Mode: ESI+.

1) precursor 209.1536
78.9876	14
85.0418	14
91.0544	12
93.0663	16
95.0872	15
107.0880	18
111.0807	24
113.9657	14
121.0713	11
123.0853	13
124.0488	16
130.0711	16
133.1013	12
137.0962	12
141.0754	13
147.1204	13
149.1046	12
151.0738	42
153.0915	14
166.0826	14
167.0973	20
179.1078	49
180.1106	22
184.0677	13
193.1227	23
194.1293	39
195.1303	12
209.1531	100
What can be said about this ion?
Neutral losses: C4H8 to 153.0915. Assigned ions: 193.1227 C12H17O2+, 153.0915 C9H13O2+, 111.0807 C7H11O+. Ion formula probably C13H21O2+. Much of the strong signal is not assigned to this ion. Retention time: 5.6 min.

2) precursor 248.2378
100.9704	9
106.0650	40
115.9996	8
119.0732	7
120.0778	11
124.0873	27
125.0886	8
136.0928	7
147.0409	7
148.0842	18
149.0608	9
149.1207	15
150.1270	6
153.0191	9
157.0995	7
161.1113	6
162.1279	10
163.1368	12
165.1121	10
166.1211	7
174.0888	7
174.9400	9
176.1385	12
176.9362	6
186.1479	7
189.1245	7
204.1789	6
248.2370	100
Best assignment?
Main product ions: 162.1279 C11H16N+, 106.0650 C7H8N+. Ion formula probably C17H30N+. Retention time: 5.9 min.

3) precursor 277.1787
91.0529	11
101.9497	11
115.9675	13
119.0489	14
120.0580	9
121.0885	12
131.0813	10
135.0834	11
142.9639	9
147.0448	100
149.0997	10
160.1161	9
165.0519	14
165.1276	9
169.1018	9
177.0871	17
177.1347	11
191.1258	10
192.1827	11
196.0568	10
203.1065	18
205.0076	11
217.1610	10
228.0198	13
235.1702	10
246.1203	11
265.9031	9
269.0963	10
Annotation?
Fragment formulas: 203.1065 C13H15O2+, 147.0448 C9H7O2+, 119.0489 C8H7O+. Ion formula probably C17H25O3+. Retention time: 6.4 min.

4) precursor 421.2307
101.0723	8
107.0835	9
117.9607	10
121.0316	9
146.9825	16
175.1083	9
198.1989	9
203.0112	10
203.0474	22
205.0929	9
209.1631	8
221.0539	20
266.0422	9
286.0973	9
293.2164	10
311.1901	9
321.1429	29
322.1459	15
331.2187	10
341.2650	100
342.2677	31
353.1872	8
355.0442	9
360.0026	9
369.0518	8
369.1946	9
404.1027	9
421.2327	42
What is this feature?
Neutral losses: HPO3 to 341.2650. C18H39NaO7P+; most likely C18H39O7P as [M+Na]+. No structure assigned. Likely class: Organic phosphoric acids and derivatives. This scan alone may not settle the call. Confidence 0.93. Retention time: 7.0 min.
Structure candidates for C18H39O7P [M+Na]+, most likely first: 16% Tri(butoxyethyl)phosphate, CCCCOCCOP(=O)(OCCOCCCC)OCCOCCCC; 84% none of these

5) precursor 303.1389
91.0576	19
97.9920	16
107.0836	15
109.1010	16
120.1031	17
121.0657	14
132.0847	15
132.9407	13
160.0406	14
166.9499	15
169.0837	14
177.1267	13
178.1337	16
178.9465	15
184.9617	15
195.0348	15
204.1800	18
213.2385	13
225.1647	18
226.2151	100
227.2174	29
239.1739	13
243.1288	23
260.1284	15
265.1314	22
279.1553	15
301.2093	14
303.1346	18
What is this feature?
Ion formula probably C16H24NaO2S+. This ion alone may not settle the call. Much of the strong signal is not assigned to this ion. Retention time: 6.4 min.

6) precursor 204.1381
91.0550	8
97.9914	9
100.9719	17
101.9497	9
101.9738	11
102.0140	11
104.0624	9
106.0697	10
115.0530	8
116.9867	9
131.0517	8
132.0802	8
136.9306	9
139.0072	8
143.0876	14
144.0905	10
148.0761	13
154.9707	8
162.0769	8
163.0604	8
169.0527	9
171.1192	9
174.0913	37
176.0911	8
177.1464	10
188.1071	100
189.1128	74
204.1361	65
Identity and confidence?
Neutral losses: C4H8 to 148.0761. Small ions: 132.0802 C9H10N+, 91.0550 C7H7+. Retention time: 6.7 min.

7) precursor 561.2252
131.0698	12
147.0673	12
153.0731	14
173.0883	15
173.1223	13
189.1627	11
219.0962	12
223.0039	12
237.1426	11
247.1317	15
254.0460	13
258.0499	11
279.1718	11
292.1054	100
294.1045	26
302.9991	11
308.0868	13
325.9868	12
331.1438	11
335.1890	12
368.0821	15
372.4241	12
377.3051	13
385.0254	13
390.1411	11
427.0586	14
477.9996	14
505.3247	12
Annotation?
The ion is C28H40Cl2N2NaO4+. This ion alone may not settle the call. Retention time: 5.2 min.

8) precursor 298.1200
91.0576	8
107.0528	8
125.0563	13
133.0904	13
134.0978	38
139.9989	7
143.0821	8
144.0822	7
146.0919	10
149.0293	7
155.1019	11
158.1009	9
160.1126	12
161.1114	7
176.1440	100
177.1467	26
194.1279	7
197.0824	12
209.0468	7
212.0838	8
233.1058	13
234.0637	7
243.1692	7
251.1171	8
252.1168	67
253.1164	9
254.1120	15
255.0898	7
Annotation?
The ion is C15H21ClNO3+. This ion alone may not settle the call. Retention time: 5.9 min.

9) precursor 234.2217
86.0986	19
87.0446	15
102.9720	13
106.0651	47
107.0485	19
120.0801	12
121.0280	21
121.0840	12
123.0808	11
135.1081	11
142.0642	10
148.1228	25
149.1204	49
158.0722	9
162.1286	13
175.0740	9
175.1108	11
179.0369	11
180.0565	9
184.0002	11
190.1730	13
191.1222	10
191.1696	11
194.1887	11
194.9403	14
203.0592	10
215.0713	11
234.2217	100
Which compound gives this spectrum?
Main product ions: 162.1286 C11H16N+, 120.0801 C8H10N+, 106.0651 C7H8N+. Ion formula probably C16H28N+. Retention time: 5.5 min.

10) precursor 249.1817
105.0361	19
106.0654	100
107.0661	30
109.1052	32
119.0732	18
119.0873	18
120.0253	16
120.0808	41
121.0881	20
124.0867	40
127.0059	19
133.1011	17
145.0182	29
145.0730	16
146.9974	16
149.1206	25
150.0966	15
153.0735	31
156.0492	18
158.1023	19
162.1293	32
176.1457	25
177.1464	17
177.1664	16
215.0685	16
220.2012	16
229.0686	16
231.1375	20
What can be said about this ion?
Small ions: 124.0867 C6H10N3+. Retention time: 5.8 min.

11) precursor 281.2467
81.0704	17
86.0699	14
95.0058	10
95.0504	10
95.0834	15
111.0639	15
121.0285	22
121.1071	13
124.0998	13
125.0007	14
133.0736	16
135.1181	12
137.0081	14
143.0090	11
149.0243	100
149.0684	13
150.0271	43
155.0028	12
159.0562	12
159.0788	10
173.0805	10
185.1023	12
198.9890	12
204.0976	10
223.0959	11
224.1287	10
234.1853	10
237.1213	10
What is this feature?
Ion formula probably C18H33O2+. This scan alone may not settle the call. Much of the strong signal is not assigned to this ion. Retention time: 7.6 min.

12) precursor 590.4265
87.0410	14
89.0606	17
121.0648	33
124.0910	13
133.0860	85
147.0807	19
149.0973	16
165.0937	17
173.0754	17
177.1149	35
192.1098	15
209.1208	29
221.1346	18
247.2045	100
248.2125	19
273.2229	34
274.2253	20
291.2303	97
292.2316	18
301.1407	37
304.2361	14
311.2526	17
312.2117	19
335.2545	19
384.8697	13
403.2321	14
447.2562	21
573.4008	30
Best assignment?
Neutral losses: NH3 to 573.4008. Small ions: 133.0860 C6H13O3+, 121.0648 C8H9O+. Commonly read as 133.0860 (polyethylene glycol unit), though other structures fit. Retention time: 7.3 min.

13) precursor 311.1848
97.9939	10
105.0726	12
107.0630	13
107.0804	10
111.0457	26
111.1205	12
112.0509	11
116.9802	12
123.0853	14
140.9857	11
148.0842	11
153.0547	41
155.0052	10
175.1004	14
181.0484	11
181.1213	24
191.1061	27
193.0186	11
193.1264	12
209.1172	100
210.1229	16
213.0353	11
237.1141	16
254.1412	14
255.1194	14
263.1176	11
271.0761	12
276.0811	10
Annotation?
Main product ions: 209.1172 C12H17O3+, 191.1061 C12H15O2+, 153.0547 C8H9O3+. Ion formula probably C17H27O5+. Much of the strong signal is not assigned to this ion. Retention time: 5.7 min.

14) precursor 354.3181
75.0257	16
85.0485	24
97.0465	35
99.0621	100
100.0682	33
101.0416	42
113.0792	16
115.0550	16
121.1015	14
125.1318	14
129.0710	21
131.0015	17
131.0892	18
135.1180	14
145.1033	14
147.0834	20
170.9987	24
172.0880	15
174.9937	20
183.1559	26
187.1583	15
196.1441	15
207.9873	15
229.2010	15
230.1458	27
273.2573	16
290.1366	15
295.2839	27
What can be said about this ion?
Small ions: 125.1318 C9H17+, 121.1015 C9H13+, 115.0550 C9H7+. Retention time: 7.6 min.

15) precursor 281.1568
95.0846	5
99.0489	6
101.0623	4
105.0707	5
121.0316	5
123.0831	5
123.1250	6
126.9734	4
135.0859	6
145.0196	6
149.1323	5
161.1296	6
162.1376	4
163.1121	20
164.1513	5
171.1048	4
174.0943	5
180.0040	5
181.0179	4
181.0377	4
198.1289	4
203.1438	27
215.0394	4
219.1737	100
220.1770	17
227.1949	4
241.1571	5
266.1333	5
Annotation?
Fragment formulas: 219.1737 C15H23O+, 203.1438 C14H19O+, 163.1121 C11H15O+, 149.1323 C11H17+, 105.0707 C8H9+, 95.0846 C7H11+. C16H25O2S+; most likely C16H24O2S as [M+H]+. No structure assigned. Confidence 0.76. Retention time: 6.4 min.
Structure candidates for C16H24O2S [M+H]+, most likely first: 22% S-[(3,5-ditert-butyl-4-hydroxyphenyl)methyl] methanethioate, CC(C)(C)c1cc(CSC=O)cc(C(C)(C)C)c1O; 78% none of these

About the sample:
Sample origin: Rattus norvegicus
Mass spectrometer: maXis
Run details: blank injection
Method: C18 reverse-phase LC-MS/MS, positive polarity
Material: feces
Data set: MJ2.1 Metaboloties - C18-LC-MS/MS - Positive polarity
Keywords: MJ2.1 metabolites
Accession: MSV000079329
